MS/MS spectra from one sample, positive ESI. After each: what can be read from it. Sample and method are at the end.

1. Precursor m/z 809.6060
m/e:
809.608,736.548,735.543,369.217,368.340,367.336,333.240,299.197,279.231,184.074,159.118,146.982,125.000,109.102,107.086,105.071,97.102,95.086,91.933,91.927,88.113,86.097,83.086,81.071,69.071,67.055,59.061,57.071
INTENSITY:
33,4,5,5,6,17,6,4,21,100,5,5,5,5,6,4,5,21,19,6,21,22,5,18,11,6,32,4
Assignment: Fragments with one fitting formula: 109.102 C8H13+, 107.086 C8H11+, 97.102 C7H13+, 95.086 C7H11+, 88.113 C5H14N+, 86.097 C5H12N+, 81.071 C6H9+, 69.071 C5H9+, 67.055 C5H7+, 59.061 C2H7N2+. No confident formula. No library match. RT = 15.1 min

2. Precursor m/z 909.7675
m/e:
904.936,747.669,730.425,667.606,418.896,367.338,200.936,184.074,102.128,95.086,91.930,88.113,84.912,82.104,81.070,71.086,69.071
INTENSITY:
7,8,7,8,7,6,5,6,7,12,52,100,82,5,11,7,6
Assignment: Best ion formula, uncertain: C57H101N2O6+. Another ion of the same compound would help confirm this. RT = 15.6 min

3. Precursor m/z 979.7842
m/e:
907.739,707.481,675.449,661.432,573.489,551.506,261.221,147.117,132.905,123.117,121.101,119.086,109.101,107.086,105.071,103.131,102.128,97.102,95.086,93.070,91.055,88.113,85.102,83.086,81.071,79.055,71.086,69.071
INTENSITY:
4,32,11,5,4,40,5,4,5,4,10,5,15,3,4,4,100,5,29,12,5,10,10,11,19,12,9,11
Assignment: Fragments with one fitting formula: 121.101 C9H13+, 119.086 C9H11+, 109.101 C8H13+, 102.128 C6H16N+, 97.102 C7H13+, 95.086 C7H11+, 93.070 C7H9+, 88.113 C5H14N+, 85.102 C6H13+, 83.086 C6H11+, 81.071 C6H9+, 79.055 C6H7+, 71.086 C5H11+, 69.071 C5H9+. No confident formula. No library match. RT = 15.6 min

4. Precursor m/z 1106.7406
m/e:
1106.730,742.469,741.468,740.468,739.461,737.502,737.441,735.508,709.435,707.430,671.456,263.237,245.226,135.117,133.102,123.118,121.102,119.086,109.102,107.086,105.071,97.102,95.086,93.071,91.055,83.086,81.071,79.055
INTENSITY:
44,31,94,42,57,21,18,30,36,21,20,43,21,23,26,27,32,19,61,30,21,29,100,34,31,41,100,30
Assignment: Fragments with one fitting formula: 135.117 C10H15+, 133.102 C10H13+, 123.118 C9H15+, 121.102 C9H13+, 119.086 C9H11+, 109.102 C8H13+, 107.086 C8H11+, 105.071 C8H9+, 97.102 C7H13+, 95.086 C7H11+, 93.071 C7H9+, 91.055 C7H7+, 83.086 C6H11+, 81.071 C6H9+, 79.055 C6H7+. Often a marker: 91.055 (benzyl or tropylium); isomers are possible. No confident formula. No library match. RT = 15.2 min

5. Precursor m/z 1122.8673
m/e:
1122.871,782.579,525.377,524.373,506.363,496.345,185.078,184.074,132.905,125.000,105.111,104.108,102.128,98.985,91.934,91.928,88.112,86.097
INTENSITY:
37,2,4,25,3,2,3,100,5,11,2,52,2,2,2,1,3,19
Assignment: Fragments with one fitting formula: 104.108 C5H14NO+, 86.097 C5H12N+. Often a marker: 104.108 (choline); isomers are possible. No confident formula. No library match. RT = 15.3 min

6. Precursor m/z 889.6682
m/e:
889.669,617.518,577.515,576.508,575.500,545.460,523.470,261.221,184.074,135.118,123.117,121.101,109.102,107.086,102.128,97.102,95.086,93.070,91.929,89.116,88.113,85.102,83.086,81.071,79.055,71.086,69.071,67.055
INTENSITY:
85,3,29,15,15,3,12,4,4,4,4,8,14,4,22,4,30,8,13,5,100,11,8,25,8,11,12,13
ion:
C55H94KO6+ precursor,-,C39H70K+,C39H69K+•,C39H68K+,-,C35H64K+,-,-,-,C9H15+,C9H13+,C8H13+,C8H11+,-,C7H13+,C7H11+,C7H9+,-,-,-,C6H13+,C6H11+,C6H9+,C6H7+,C5H11+,C5H9+,C5H7+
Assignment: Composition C55H94KO6+; not identified further. Class: Glycerolipids. Another ion of the same compound would help confirm this. Confidence 0.95. RT = 15.6 min

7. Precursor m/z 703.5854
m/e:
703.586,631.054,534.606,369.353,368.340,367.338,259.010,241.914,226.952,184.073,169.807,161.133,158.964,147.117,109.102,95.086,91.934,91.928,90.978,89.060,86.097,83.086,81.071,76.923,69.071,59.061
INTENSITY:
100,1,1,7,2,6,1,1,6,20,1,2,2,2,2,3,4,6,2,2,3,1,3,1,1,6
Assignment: Fragments with one fitting formula: 161.133 C12H17+, 109.102 C8H13+, 95.086 C7H11+, 89.060 C4H9O2+, 86.097 C5H12N+, 83.086 C6H11+, 81.071 C6H9+, 69.071 C5H9+, 59.061 C2H7N2+. No confident formula. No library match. RT = 15.4 min

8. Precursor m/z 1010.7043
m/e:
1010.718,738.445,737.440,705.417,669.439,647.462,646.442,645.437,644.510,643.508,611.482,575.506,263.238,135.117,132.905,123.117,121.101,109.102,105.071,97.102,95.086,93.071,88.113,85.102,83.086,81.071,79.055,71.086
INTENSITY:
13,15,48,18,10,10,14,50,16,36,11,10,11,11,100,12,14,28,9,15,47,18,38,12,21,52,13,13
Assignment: Fragments with one fitting formula: 135.117 C10H15+, 123.117 C9H15+, 121.101 C9H13+, 109.102 C8H13+, 105.071 C8H9+, 97.102 C7H13+, 95.086 C7H11+, 93.071 C7H9+, 88.113 C5H14N+, 85.102 C6H13+, 83.086 C6H11+, 81.071 C6H9+, 79.055 C6H7+, 71.086 C5H11+. No confident formula. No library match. RT = 15.6 min

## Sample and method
Sample origin: Homo sapiens
Acquired on: Q-Exactive
Preparation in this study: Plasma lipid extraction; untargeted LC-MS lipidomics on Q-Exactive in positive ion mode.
Material: plasma
Clinical group: early-stage lung cancer
Method: positive mode LC-MS, Q-Exactive
Study: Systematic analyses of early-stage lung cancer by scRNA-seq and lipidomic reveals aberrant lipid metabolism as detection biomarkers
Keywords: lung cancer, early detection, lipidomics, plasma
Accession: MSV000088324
